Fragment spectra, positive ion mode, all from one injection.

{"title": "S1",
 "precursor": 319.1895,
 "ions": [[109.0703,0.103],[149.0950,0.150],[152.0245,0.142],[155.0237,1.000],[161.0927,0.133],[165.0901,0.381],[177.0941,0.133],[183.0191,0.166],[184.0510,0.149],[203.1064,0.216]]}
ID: Not annotated. RT 330 s.

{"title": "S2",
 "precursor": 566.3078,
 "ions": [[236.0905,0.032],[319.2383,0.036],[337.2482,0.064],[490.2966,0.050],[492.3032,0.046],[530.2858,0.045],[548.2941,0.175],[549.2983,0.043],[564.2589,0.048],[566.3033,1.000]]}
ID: Likely formula C31H45NO7 ([M+Na]+, ion C31H45NNaO7+). (p = 0.86). RT 342 s.
Peaks: 566.3033 = C31H45NNaO7+ (precursor); 548.2941 = C31H43NNaO6+ (H2O lost); 490.2966 = C31H40NO4+ (H5NaO3 lost); 236.0905 = C12H14NO4+
Chance of each structure for C31H45NO7 [M+Na]+: 0.17 CC(CCC(=O)Nc1ccc(O)c(C(=O)O)c1)C1CCC2C3C(O)CC4CC(O)CCC4(C)C3CC(O)C12C (in silico); 0.83 none of these

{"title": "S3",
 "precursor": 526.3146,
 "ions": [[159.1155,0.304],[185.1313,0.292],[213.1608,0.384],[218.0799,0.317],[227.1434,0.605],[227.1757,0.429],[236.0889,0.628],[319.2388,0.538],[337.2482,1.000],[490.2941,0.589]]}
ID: Best ion formula, uncertain: C31H44NO6+. (p = 0.80). RT 341 s.
Peaks: 490.2941 = C31H40NO4+ (2 H2O lost); 337.2482 = C24H33O+; 319.2388 = C24H31+; 236.0889 = C12H14NO4+; 227.1434 = C16H19O+; 218.0799 = C12H12NO3+; 185.1313 = C14H17+; 159.1155 = C12H15+

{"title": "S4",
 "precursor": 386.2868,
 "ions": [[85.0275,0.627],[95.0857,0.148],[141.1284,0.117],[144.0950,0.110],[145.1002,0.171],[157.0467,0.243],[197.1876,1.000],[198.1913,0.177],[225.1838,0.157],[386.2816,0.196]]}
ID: Best ion formula, uncertain: C21H40NO5+. (p = 0.54). RT 334 s.
Peaks: 225.1838 = C14H25O2+; 197.1876 = C13H25O+; 145.1002 = C11H13+; 95.0857 = C7H11+; 85.0275 = C4H5O2+

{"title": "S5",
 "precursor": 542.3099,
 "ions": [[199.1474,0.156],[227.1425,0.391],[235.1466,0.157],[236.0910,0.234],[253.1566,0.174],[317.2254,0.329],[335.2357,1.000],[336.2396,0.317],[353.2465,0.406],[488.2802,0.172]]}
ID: Best ion formula, uncertain: C31H44NO7+. Another ion of the same compound would help confirm this. (p = 0.90). RT 324 s.
Peaks: 488.2802 = C31H38NO4+ (3 H2O lost); 353.2465 = C24H33O2+; 335.2357 = C24H31O+; 317.2254 = C24H29+; 253.1566 = C18H21O+; 236.0910 = C12H14NO4+; 235.1466 = C18H19+; 227.1425 = C16H19O+; 199.1474 = C15H19+

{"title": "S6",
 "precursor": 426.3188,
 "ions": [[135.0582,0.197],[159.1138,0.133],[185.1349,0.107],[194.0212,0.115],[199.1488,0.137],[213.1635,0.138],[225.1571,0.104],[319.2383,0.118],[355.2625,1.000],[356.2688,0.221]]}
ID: Tentatively cholic acid, CC(CCC(=O)O)C1CCC2C3C(O)CC4CC(O)CCC4(C)C3CC(O)C12C or a related isomer (C24H40O5, [M+NH4]+). Likely class: Steroids and steroid derivatives. (p = 0.69). RT 333 s.
Peaks: 355.2625 = C24H35O2+ (H9NO3 lost); 213.1635 = C16H21+; 199.1488 = C15H19+
Chance of each structure for C24H40O5 [M+NH4]+: 0.28 cholic acid, CC(CCC(=O)O)C1CCC2C3C(O)CC4CC(O)CCC4(C)C3CC(O)C12C; 0.12 Muricholic acid, CC(CCC(=O)O)C1CCC2C3C(O)C(O)C4CC(O)CCC4(C)C3CCC12C; 0.11 3a,7a,14a-(OH)3-5b-cholanic acid, CC(CCC(=O)O)C1CCC2(O)C3C(O)CC4CC(O)CCC4(C)C3CCC12C; 0.05 avicholic acid, CC(CCC(=O)O)C1C(O)CC2C3C(O)CC4CC(O)CCC4(C)C3CCC21C; 0.05 1beta,3alpha,7alpha-Trihydroxy-5beta-cholan-24-oic Acid, CC(CCC(=O)O)C1CCC2C3C(O)CC4CC(O)CC(O)C4(C)C3CCC12C; 0.39 none of these

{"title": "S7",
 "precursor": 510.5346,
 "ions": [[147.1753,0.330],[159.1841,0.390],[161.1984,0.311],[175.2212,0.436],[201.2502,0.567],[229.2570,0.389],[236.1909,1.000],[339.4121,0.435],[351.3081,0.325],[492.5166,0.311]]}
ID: Small ions: 159.1841 C9H23N2+. RT 350 s.

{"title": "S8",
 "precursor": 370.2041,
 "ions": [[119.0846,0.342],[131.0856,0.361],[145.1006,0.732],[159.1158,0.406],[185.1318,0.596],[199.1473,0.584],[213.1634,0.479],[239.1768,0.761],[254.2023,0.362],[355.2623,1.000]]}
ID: Small ions: 159.1158 C12H15+, 145.1006 C11H13+, 131.0856 C10H11+. RT 330 s.

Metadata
Organisms in the study include: Homo sapiens, Bacteria
Acquired on: Orbitrap Fusion
Preparation in this study: Fecal samples; TMT MS3 quantitative proteomics on Orbitrap Fusion; metabolomics by LC-MS/MS on Bruker Maxis qTOF.
Project: UC Severity Multiomics MSV000082094
Keywords: Ulcerative Colitis, Metaproteomics, Quantitative Proteomics
